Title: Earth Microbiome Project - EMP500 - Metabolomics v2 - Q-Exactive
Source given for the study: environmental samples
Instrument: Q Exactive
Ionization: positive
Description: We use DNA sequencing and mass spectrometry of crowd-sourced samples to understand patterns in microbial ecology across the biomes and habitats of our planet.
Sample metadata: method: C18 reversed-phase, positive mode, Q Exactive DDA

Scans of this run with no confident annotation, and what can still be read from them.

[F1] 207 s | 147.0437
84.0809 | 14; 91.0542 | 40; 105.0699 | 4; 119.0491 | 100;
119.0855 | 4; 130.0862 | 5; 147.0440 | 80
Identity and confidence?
Neutral losses: CO to 119.0491. Fragments with one fitting formula: 91.0542 C7H7+, 84.0809 C5H10N+. No confident formula. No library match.

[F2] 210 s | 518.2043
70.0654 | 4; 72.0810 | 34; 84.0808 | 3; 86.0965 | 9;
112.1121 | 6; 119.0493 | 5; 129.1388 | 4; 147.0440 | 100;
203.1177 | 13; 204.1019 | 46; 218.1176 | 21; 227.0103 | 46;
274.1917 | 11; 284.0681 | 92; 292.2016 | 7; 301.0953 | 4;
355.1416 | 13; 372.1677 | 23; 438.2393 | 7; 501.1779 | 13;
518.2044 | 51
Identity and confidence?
Neutral losses: NH3 to 501.1779. Tentative formulas, best first: C25H33N3O7P+ (score 0.52, explains 100%); C26H33ClN3O6+ (score 0.08, explains 100%). If right, neutral C25H32N3O7P, [M+H]+. Under C25H33N3O7P+: assigned ions: 501.1779 C25H30N2O7P+, 438.2393 C25H32N3O4+, 372.1677 C16H27N3O5P+, 355.1416 C16H24N2O5P+, 292.2016 C16H26N3O2+, 284.0681 C12H15NO5P+, 274.1917 C16H24N3O+, 227.0103 C9H8O5P+, 218.1176 C13H16NO2+, 204.1019 C12H14NO2+, 203.1177 C12H15N2O+, 147.0440 C9H7O2+, 119.0493 C8H7O+, 112.1121 C7H14N+, 86.0965 C5H12N+, 72.0810 C4H10N+. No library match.

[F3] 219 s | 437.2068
67.0546 | 4; 81.0701 | 8 [C6H9+]; 84.0809 | 10 [C5H10N+]; 95.0855 | 8 [C7H11+];
101.1073 | 5 [C5H13N2+]; 109.1012 | 4; 119.0492 | 4 [C8H7O+]; 121.1012 | 6;
128.1072 | 3; 135.1168 | 5; 147.0440 | 100 [C9H7O2+]; 204.1019 | 26 [C12H14NO2+];
218.1175 | 4; 235.1441 | 11 [C13H19N2O2+]; 247.1441 | 30 [C14H19N2O2+]; 273.1597 | 17 [C16H21N2O2+];
291.1702 | 17 [C16H23N2O3+]
What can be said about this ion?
Best ion formula, uncertain: C25H29N2O5+. Estimated probability 0.79.

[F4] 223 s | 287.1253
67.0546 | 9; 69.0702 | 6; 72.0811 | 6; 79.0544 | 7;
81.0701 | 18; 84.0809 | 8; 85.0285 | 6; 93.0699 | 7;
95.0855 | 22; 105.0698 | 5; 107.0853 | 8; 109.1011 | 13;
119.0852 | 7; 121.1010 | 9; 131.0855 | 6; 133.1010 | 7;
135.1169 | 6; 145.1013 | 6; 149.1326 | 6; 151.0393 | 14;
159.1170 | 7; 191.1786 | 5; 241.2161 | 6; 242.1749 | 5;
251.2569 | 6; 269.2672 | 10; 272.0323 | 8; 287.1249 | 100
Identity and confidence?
Fragments with one fitting formula: 159.1170 C12H15+, 149.1326 C11H17+, 145.1013 C11H13+, 131.0855 C10H11+, 119.0852 C9H11+, 109.1011 C8H13+, 107.0853 C8H11+, 105.0698 C8H9+, 95.0855 C7H11+, 93.0699 C7H9+, 85.0285 C4H5O2+, 84.0809 C5H10N+, 81.0701 C6H9+, 79.0544 C6H7+, 72.0811 C4H10N+, 69.0702 C5H9+, 67.0546 C5H7+. No confident formula. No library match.

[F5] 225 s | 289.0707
95.0855 | 3; 107.0491 | 3; 111.0076 | 4 [C5H3O3+]; 123.0440 | 4 [C7H7O2+];
135.0440 | 6 [C8H7O2+]; 145.0283 | 9 [C9H5O2+]; 149.0961 | 4; 153.0182 | 90 [C7H5O4+];
163.0389 | 100 [C9H7O3+]; 171.0288 | 8 [C7H7O5+]; 179.0338 | 10 [C9H7O4+]; 187.0389 | 4 [C11H7O3+];
271.0600 | 4; 289.0705 | 95 [C15H13O6+ (precursor)]
What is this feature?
[M+H]+ of C15H12O6; probably Eriodictyol, O=C1CC(c2ccc(O)c(O)c2)Oc2cc(O)cc(O)c21 or a near isomer. Class: Linear 1,3-diarylpropanoids. Estimated probability 0.88.
Candidates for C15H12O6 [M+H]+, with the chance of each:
  46% Eriodictyol, O=C1CC(c2ccc(O)c(O)c2)Oc2cc(O)cc(O)c21
  22% 2',3,4,4',6'-pentahydroxychalcone, O=C(C=Cc1ccc(O)c(O)c1)c1c(O)cc(O)cc1O
  32% not listed

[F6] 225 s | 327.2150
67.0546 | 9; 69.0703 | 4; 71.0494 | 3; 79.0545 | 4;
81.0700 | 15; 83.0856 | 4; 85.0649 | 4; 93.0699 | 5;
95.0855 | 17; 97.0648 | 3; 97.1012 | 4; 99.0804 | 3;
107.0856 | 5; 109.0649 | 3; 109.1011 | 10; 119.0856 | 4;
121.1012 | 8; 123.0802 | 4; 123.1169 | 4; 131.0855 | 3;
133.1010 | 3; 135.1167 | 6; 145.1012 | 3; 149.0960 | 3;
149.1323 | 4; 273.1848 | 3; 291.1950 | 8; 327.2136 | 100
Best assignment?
Fragments with one fitting formula: 149.1323 C11H17+, 149.0960 C10H13O+, 145.1012 C11H13+, 131.0855 C10H11+, 123.0802 C8H11O+, 119.0856 C9H11+, 109.1011 C8H13+, 109.0649 C7H9O+, 107.0856 C8H11+, 99.0804 C6H11O+, 97.1012 C7H13+, 97.0648 C6H9O+, 95.0855 C7H11+, 93.0699 C7H9+, 85.0649 C5H9O+, 83.0856 C6H11+, 81.0700 C6H9+, 79.0545 C6H7+, 71.0494 C4H7O+, 69.0703 C5H9+, 67.0546 C5H7+. No confident formula. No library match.

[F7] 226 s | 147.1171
67.0545 | 4; 84.0809 | 9; 91.0542 | 56 [C7H7+ loss of C4H8]; 105.0699 | 54 [C8H9+ loss of C3H6];
119.0491 | 100; 119.0855 | 40 [C9H11+ loss of C2H4]; 147.1167 | 69 [C11H15+ (precursor)]
Which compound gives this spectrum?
Ion formula C11H15+; adduct and structure open. Estimated probability 1.00.

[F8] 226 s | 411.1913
72.0811 | 4 [C4H10N+]; 89.1074 | 4; 145.0283 | 23 [C9H5O2+]; 147.0440 | 37 [C9H7O2+ coumaroyl acylium];
177.0545 | 100 [C10H9O3+ feruloyl acylium]; 218.1176 | 6 [C13H16NO2+ from *CCCCNC(=O)C=Cc1ccc(O)cc1]; 235.1440 | 26 [C13H19N2O2+ from *NCCCCNC(=O)C=Cc1ccc(O)cc1]; 265.1546 | 18 [C14H21N2O3+];
411.1909 | 5 [C23H27N2O5+ (precursor)]
Which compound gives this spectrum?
[M+H]+ of C23H26N2O5, probably COc1cc(C=CC(=O)NCCCCNC(=O)C=Cc2ccc(O)cc2)ccc1O. Estimated probability 0.73.
Candidates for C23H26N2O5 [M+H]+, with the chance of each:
  73% COc1cc(C=CC(=O)NCCCCNC(=O)C=Cc2ccc(O)cc2)ccc1O
  4% Coumaroyl feruloylputrescine, COc1cc(C=CC(=O)N(CCCCN)C(=O)C=Cc2ccc(O)cc2)ccc1O
  23% not listed

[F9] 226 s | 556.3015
72.0810 | 14 [C4H10N+]; 99.0916 | 6 [C5H11N2+]; 100.0757 | 100 [C5H10NO+]; 112.1119 | 3;
171.1491 | 30 [C9H19N2O+]; 327.1228 | 3; 497.2661 | 3; 556.3018 | 28 [C30H42N3O7+ (precursor)]
Best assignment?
Best ion formula, uncertain: C30H42N3O7+. Estimated probability 0.76.

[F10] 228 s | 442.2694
72.0811 | 5 [C4H10N+]; 107.0491 | 15 [C7H7O+]; 145.0282 | 9 [C9H5O2+]; 146.0319 | 4;
149.0596 | 7 [C9H9O2+]; 158.0811 | 6 [C7H12NO3+]; 177.0546 | 36 [C10H9O3+]; 178.0579 | 26;
206.1175 | 100 [C12H16NO2+]; 220.1334 | 7 [C13H18NO2+]; 265.1542 | 6 [C14H21N2O3+]; 266.1579 | 10;
442.2695 | 65 [C25H36N3O4+ (precursor)]
Which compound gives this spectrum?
Best ion formula, uncertain: C25H36N3O4+. Estimated probability 0.78.

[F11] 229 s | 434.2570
67.0546 | 15 [C5H7+]; 76.0217 | 9 [C2H6NS+]; 79.0544 | 8 [C6H7+]; 81.0701 | 32 [C6H9+];
83.0856 | 11 [C6H11+]; 93.0699 | 17 [C7H9+]; 95.0855 | 27 [C7H11+]; 97.1012 | 9 [C7H13+];
107.0855 | 19 [C8H11+]; 109.1012 | 22 [C8H13+]; 119.0857 | 10 [C9H11+]; 121.1012 | 27;
122.0270 | 93 [C3H8NO2S+]; 123.1168 | 12; 125.0961 | 9 [C8H13O+]; 133.1011 | 13;
135.1167 | 28; 137.0960 | 8 [C9H13O+]; 147.1166 | 11 [C11H15+]; 149.1325 | 16 [C11H17+];
151.0576 | 11 [C9H11S+]; 169.0683 | 8 [C9H13OS+]; 241.1950 | 8 [C18H25+]; 249.2211 | 8 [C17H29O+];
259.2054 | 19 [C18H27O+]; 277.2162 | 100 [C18H29O2+]; 295.2267 | 75 [C18H31O3+]; 434.2550 | 10 [C21H40NO6S+ (precursor)]
Best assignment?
Best ion formula, uncertain: C21H40NO6S+. This ion alone may not settle the call. Estimated probability 0.83.

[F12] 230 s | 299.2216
55.0547 | 42 [C4H7+]; 57.0340 | 27 [C3H5O+]; 67.0546 | 67 [C5H7+]; 69.0702 | 59 [C5H9+];
71.0494 | 15 [C4H7O+]; 79.0544 | 24 [C6H7+]; 81.0700 | 92 [C6H9+]; 83.0856 | 54 [C6H11+];
85.0649 | 14 [C5H9O+]; 91.0542 | 20 [C7H7+]; 93.0699 | 31 [C7H9+]; 95.0855 | 100 [C7H11+];
97.0648 | 19 [C6H9O+]; 97.1012 | 43 [C7H13+]; 105.0698 | 14 [C8H9+]; 107.0855 | 44 [C8H11+];
109.1012 | 63 [C8H13+]; 111.0804 | 19 [C7H11O+]; 119.0855 | 23 [C9H11+]; 121.1011 | 36;
123.1167 | 31; 125.0961 | 15 [C8H13O+]; 133.1011 | 37; 147.1167 | 23 [C11H15+];
189.1637 | 53 [C14H21+]; 207.1743 | 20 [C14H23O+ loss of C3H8O3]; 281.2112 | 15 [C17H29O3+ loss of H2O]; 299.2217 | 71 [C17H31O4+ (precursor)]
Best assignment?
A weak lead: MG 14:1;O, C17H32O5, [M+H-H2O]+. Estimated probability 0.60.

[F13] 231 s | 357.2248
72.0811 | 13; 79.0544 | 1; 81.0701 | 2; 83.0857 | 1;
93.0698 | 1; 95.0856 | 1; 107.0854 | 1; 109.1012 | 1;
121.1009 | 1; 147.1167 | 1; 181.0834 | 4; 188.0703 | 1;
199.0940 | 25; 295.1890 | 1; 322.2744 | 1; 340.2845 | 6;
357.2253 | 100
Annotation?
Fragments with one fitting formula: 81.0701 C6H9+, 72.0811 C4H10N+. No confident formula. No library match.

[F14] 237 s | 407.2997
67.0546 | 39 [C5H7+]; 69.0702 | 13 [C5H9+]; 81.0700 | 99 [C6H9+]; 83.0856 | 24 [C6H11+];
91.0541 | 9 [C7H7+]; 93.0697 | 16 [C7H9+]; 95.0855 | 100 [C7H11+]; 97.1012 | 18 [C7H13+];
105.0697 | 10 [C8H9+]; 107.0855 | 17 [C8H11+]; 109.1011 | 56 [C8H13+]; 119.0855 | 14 [C9H11+];
121.1012 | 32; 122.0268 | 10; 123.1167 | 40; 133.1011 | 16;
135.1167 | 32; 137.1323 | 19 [C10H17+]; 147.1169 | 21 [C11H15+]; 149.1324 | 17 [C11H17+];
161.1325 | 26 [C12H17+]; 165.1271 | 13 [C11H17O+]; 179.1434 | 13 [C12H19O+]; 243.2106 | 19 [C18H27+];
261.2211 | 35 [C18H29O+]; 279.2314 | 20 [C18H31O2+]; 335.2579 | 36 [C21H35O3+ loss of H8O4]; 353.2689 | 74 [C21H37O4+ loss of 3 H2O]
Identity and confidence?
A weak lead: MG 18:0;O3, C21H42O7, [M+H]+. Estimated probability 0.51.

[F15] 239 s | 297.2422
55.0548 | 10 [C4H7+]; 67.0546 | 44 [C5H7+]; 69.0702 | 18 [C5H9+]; 72.0811 | 14;
79.0544 | 12 [C6H7+]; 81.0701 | 90 [C6H9+]; 83.0857 | 18 [C6H11+]; 85.0649 | 14 [C5H9O+];
93.0699 | 21 [C7H9+]; 95.0856 | 100 [C7H11+]; 97.1012 | 15 [C7H13+]; 107.0856 | 21 [C8H11+];
109.1012 | 61 [C8H13+]; 119.0856 | 11 [C9H11+]; 121.1012 | 41; 123.1168 | 25;
131.0856 | 10 [C10H11+]; 133.1012 | 14; 135.1168 | 26; 137.1325 | 10 [C10H17+];
145.1013 | 9 [C11H13+]; 147.1168 | 13 [C11H15+]; 161.1325 | 10 [C12H17+]; 177.1637 | 14 [C13H21+];
187.1483 | 12; 261.2216 | 11 [C18H29O+ loss of 2 H2O]; 279.2320 | 21 [C18H31O2+ loss of H2O]; 280.2636 | 15
What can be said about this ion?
A weak lead: FA 18:1;O2, C18H34O4, [M+H-H2O]+. Estimated probability 0.55.

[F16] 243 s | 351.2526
67.0546 | 81 [C5H7+]; 69.0702 | 34 [C5H9+]; 71.0494 | 24 [C4H7O+]; 72.0810 | 47;
79.0544 | 36 [C6H7+]; 81.0700 | 100 [C6H9+]; 83.0857 | 23 [C6H11+]; 85.0649 | 34 [C5H9O+];
91.0543 | 26 [C7H7+]; 93.0699 | 61 [C7H9+]; 95.0855 | 84 [C7H11+]; 105.0698 | 23 [C8H9+];
107.0855 | 57 [C8H11+]; 109.1012 | 51 [C8H13+]; 111.0805 | 27 [C7H11O+]; 119.0855 | 29 [C9H11+];
121.1011 | 84; 125.0961 | 29 [C8H13O+]; 131.0854 | 21 [C10H11+]; 133.1011 | 35;
135.1167 | 80; 145.1010 | 22 [C11H13+]; 147.1167 | 40 [C11H15+]; 149.1325 | 30 [C11H17+];
259.2054 | 22 [C18H27O+ loss of C3H8O3]; 277.2161 | 31 [C18H29O2+ loss of C3H6O2]; 334.3102 | 55; 351.2526 | 55 [C21H35O4+ (precursor)]
Annotation?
A weak lead: MG 18:3;O, C21H36O5, [M+H-H2O]+. Estimated probability 0.64.

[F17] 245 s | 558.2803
72.0811 | 8 [C4H10N+]; 119.0491 | 8 [C8H7O+]; 129.1386 | 3; 146.1650 | 3;
147.0440 | 11 [C9H7O2+]; 175.0390 | 49 [C10H7O3+]; 207.0652 | 100 [C11H11O4+]; 264.1230 | 52 [C14H18NO4+];
278.1389 | 6 [C15H20NO4+]; 335.1962 | 7 [C18H27N2O4+]; 352.2230 | 33 [C18H30N3O4+]; 558.2803 | 20 [C29H40N3O8+ (precursor)]
What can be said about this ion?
Tentatively N(1),N(8)-bis(sinapoyl)-spermidine, COc1cc(C=CC(=O)NCCCCNCCCNC(=O)C=Cc2cc(OC)c(O)c(OC)c2)cc(OC)c1O or a related isomer (C29H39N3O8, [M+H]+). Estimated probability 0.51.
Candidates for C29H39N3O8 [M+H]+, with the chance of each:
  33% N(1),N(8)-bis(sinapoyl)-spermidine, COc1cc(C=CC(=O)NCCCCNCCCNC(=O)C=Cc2cc(OC)c(O)c(OC)c2)cc(OC)c1O
  11% COc1cc(C=CC(=O)NCCCCN(CCCN)C(=O)C=Cc2cc(OC)c(O)c(OC)c2)cc(OC)c1O
  9% COc1cc(C=CC(=O)NCCCN(CCCCN)C(=O)C=Cc2cc(OC)c(O)c(OC)c2)cc(OC)c1O
  47% not listed

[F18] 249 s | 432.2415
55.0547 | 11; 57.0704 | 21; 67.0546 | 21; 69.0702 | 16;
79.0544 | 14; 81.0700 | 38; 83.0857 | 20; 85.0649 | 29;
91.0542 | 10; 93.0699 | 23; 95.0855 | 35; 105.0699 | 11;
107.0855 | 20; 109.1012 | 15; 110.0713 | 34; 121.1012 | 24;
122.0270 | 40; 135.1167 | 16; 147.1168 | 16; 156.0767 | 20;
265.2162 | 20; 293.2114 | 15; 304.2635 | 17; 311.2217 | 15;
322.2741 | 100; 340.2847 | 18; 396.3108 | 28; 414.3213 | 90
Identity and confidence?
Fragments with one fitting formula: 156.0767 C6H10N3O2+, 147.1168 C11H15+, 110.0713 C5H8N3+, 109.1012 C8H13+, 107.0855 C8H11+, 105.0699 C8H9+, 95.0855 C7H11+, 93.0699 C7H9+, 91.0542 C7H7+, 85.0649 C5H9O+, 83.0857 C6H11+, 81.0700 C6H9+, 79.0544 C6H7+, 69.0702 C5H9+, 67.0546 C5H7+, 57.0704 C4H9+, 55.0547 C4H7+. No confident formula. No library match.

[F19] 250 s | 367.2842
67.0546 | 55 [C5H7+]; 71.0494 | 44 [C4H7O+]; 79.0544 | 34 [C6H7+]; 81.0700 | 84 [C6H9+];
83.0856 | 21 [C6H11+]; 85.0649 | 24 [C5H9O+]; 91.0542 | 25 [C7H7+]; 93.0699 | 60 [C7H9+];
95.0855 | 100 [C7H11+]; 97.0648 | 25 [C6H9O+]; 97.1012 | 22 [C7H13+]; 105.0699 | 29 [C8H9+];
107.0855 | 50 [C8H11+]; 109.1012 | 51 [C8H13+]; 111.0804 | 22 [C7H11O+]; 119.0855 | 44 [C9H11+];
121.1011 | 95; 125.0960 | 31 [C8H13O+]; 131.0854 | 25 [C10H11+]; 133.1011 | 42;
135.1167 | 51; 145.1011 | 26 [C11H13+]; 147.1167 | 36 [C11H15+]; 161.1325 | 50 [C12H17+];
175.1480 | 26 [C13H19+]; 313.2528 | 25 [C22H33O+ loss of 3 H2O]; 331.2633 | 63 [C22H35O2+ loss of 2 H2O]; 349.2740 | 31 [C22H37O3+ loss of H2O]
Best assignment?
Likely formula C22H38O4 ([M+H]+, ion C22H39O4+). Estimated probability 0.78.
